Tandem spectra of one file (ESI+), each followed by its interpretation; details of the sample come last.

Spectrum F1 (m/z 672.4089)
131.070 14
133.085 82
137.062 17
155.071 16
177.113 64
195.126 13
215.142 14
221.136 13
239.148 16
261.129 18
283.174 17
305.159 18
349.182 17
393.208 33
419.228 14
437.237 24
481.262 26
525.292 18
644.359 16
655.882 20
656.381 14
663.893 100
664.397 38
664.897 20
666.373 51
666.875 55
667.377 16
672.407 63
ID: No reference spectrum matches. Formula: undetermined. Fragments with one fitting formula: 155.071 C8H11O3+. RT 241 s.

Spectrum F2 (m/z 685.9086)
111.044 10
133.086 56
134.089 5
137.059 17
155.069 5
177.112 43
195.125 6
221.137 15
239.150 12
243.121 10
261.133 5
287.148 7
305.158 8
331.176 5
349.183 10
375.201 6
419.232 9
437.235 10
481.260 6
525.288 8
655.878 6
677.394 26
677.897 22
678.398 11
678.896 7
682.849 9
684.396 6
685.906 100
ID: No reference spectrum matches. Formula: undetermined. Fragments with one fitting formula: 133.086 C6H13O3+. Commonly read as 133.086 (polyethylene glycol unit), though other structures fit. RT 244 s.

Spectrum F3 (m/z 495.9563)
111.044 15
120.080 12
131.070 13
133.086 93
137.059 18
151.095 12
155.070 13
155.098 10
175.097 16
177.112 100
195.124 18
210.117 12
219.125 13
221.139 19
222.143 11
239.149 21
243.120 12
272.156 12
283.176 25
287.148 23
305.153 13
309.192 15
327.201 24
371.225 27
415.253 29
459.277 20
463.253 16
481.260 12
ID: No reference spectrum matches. Formula: undetermined. Fragments with one fitting formula: 133.086 C6H13O3+, 131.070 C6H11O3+, 120.080 C8H10N+. Commonly read as 133.086 (polyethylene glycol unit), though other structures fit. RT 248 s.

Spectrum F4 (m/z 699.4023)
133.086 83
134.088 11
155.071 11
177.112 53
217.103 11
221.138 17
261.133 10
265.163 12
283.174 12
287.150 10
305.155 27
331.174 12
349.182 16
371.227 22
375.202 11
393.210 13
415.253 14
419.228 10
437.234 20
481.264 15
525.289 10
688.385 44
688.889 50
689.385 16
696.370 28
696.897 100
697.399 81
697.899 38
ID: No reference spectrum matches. Formula: undetermined. Fragments with one fitting formula: 133.086 C6H13O3+. Commonly read as 133.086 (polyethylene glycol unit), though other structures fit. RT 243 s.

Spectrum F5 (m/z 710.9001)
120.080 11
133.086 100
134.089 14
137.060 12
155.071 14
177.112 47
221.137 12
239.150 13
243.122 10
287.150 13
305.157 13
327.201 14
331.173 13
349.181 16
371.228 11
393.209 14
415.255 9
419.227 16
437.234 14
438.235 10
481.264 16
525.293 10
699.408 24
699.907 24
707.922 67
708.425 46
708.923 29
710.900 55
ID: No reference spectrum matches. Formula: undetermined. Fragments with one fitting formula: 155.071 C8H11O3+, 133.086 C6H13O3+, 120.080 C8H10N+. Commonly read as 133.086 (polyethylene glycol unit), though other structures fit. RT 246 s.

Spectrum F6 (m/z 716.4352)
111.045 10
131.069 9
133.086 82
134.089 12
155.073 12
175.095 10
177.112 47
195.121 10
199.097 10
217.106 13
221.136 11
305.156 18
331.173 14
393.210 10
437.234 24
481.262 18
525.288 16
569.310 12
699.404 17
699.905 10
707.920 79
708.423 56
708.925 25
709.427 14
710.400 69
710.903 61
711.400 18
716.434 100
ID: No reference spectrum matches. Formula: undetermined. Fragments with one fitting formula: 133.086 C6H13O3+. Commonly read as 133.086 (polyethylene glycol unit), though other structures fit. RT 245 s.

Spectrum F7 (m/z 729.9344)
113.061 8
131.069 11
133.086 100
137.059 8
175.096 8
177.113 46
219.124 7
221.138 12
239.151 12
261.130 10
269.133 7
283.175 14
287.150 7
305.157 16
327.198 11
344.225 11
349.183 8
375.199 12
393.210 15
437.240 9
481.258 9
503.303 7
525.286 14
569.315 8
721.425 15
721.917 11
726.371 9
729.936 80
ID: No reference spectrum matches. Formula: undetermined. Fragments with one fitting formula: 133.086 C6H13O3+. Commonly read as 133.086 (polyethylene glycol unit), though other structures fit. RT 246 s.

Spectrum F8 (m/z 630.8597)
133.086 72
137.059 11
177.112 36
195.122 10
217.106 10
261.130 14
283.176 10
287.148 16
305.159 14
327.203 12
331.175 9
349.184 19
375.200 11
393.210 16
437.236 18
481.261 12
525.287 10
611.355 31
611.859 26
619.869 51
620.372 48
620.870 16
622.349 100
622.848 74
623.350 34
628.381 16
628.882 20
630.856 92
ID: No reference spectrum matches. Formula: undetermined. Fragments with one fitting formula: 133.086 C6H13O3+. Commonly read as 133.086 (polyethylene glycol unit), though other structures fit. RT 240 s.

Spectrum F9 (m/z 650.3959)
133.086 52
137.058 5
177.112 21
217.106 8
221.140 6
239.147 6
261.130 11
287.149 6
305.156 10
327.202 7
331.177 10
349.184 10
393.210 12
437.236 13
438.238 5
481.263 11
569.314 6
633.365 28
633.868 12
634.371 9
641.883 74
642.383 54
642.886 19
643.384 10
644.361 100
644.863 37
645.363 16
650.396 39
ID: Best ion formula, uncertain: C28H60NO15+. This ion alone may not settle the call. Much of the strong signal is not assigned to this ion. RT 241 s.

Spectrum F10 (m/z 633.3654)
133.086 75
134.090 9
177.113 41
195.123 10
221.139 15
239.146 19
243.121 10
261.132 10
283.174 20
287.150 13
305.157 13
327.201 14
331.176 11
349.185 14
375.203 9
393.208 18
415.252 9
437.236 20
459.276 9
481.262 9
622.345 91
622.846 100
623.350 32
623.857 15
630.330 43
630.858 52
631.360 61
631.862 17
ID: Best ion formula, uncertain: C28H57O15+. This scan alone may not settle the call. RT 239 s.

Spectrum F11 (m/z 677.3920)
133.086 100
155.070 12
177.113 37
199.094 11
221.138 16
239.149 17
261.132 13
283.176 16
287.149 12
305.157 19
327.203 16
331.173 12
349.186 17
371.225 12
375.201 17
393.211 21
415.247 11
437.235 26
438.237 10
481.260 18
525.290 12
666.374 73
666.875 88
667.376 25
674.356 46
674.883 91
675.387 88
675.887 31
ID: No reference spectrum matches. Formula: undetermined. RT 242 s.

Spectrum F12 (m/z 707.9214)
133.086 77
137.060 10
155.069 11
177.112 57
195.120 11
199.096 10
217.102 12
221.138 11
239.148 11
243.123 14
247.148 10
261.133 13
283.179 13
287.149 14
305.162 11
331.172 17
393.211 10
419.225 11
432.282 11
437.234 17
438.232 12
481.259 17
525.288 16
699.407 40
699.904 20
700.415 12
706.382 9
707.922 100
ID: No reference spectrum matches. Formula: undetermined. RT 245 s.

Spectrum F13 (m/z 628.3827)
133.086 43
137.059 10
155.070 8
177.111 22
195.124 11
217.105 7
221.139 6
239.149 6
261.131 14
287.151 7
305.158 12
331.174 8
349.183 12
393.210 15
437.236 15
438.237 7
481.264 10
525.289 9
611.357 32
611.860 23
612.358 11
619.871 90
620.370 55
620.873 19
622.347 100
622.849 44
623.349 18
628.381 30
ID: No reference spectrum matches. Formula: undetermined. Precursor loses NH3 to 611.357. Fragments with one fitting formula: 155.070 C8H11O3+, 133.086 C6H13O3+. Commonly read as 133.086 (polyethylene glycol unit), though other structures fit. RT 240 s.

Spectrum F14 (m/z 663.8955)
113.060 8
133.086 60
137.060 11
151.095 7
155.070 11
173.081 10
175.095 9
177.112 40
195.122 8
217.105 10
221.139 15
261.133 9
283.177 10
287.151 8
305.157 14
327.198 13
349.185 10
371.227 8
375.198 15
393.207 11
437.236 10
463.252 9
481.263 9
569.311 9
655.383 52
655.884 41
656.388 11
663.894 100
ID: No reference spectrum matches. Formula: undetermined. Fragments with one fitting formula: 133.086 C6H13O3+, 113.060 C6H9O2+. Commonly read as 133.086 (polyethylene glycol unit), though other structures fit. RT 242 s.

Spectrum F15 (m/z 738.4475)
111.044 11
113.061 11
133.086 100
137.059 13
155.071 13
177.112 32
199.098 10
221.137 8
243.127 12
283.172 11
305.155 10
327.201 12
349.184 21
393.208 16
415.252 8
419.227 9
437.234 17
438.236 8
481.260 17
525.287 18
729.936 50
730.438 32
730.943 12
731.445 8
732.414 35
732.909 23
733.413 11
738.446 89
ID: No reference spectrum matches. Formula: undetermined. Fragments with one fitting formula: 155.071 C8H11O3+, 133.086 C6H13O3+. Commonly read as 133.086 (polyethylene glycol unit), though other structures fit. RT 246 s.

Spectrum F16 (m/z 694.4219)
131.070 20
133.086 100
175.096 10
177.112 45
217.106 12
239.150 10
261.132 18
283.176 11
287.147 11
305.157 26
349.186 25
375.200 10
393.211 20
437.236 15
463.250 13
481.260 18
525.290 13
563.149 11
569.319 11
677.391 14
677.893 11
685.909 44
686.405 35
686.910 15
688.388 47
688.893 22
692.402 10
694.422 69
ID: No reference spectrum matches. Formula: undetermined. Fragments with one fitting formula: 133.086 C6H13O3+, 131.070 C6H11O3+. Commonly read as 133.086 (polyethylene glycol unit), though other structures fit. RT 243 s.

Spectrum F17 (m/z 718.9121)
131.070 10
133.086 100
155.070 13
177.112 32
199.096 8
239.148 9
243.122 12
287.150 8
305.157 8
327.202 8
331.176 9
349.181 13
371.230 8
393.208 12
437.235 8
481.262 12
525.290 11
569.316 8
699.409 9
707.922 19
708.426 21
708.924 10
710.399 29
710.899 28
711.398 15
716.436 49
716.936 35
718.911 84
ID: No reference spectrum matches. Formula: undetermined. Fragments with one fitting formula: 155.070 C8H11O3+, 133.086 C6H13O3+, 131.070 C6H11O3+. Commonly read as 133.086 (polyethylene glycol unit), though other structures fit. RT 245 s.

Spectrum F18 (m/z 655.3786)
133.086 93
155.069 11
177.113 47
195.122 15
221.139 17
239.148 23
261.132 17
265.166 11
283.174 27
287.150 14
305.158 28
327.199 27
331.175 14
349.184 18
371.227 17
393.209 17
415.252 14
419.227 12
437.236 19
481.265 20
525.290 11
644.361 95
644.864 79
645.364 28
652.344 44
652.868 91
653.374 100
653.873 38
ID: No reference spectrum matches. Formula: undetermined. Fragments with one fitting formula: 133.086 C6H13O3+. Commonly read as 133.086 (polyethylene glycol unit), though other structures fit. RT 241 s.

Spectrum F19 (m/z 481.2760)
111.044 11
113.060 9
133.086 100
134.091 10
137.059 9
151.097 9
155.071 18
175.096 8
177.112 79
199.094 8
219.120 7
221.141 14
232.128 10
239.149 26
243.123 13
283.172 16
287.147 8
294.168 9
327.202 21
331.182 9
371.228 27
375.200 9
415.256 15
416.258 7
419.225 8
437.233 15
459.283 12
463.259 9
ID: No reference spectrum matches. Formula: undetermined. Fragments with one fitting formula: 155.071 C8H11O3+, 133.086 C6H13O3+, 113.060 C6H9O2+, 111.044 C6H7O2+. Commonly read as 133.086 (polyethylene glycol unit), though other structures fit. RT 247 s.

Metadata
Source: Homo sapiens
MS platform: maXis
Study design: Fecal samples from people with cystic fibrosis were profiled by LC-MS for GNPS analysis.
Material: feces
Clinical group: cystic fibrosis
Study: CF Fecal study
